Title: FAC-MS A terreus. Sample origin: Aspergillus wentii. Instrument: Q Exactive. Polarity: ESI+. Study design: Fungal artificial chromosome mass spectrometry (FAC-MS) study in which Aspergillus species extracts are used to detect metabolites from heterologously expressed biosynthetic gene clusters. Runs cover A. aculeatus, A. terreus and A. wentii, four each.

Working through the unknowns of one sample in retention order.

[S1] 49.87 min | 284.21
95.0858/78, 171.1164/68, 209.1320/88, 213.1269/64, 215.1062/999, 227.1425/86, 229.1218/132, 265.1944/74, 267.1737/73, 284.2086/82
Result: Low-mass fragments fit 171.1164 C13H15+, 95.0858 C7H11+.

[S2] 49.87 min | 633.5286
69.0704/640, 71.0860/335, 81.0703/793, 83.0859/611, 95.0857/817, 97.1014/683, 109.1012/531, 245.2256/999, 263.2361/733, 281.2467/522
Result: Low-mass fragments fit 109.1012 C8H13+, 97.1014 C7H13+, 95.0857 C7H11+.

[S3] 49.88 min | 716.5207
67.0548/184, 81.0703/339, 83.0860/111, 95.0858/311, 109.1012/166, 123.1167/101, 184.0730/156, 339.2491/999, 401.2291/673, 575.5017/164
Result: Low-mass fragments fit 123.1167 C9H15+, 109.1012 C8H13+, 95.0858 C7H11+.
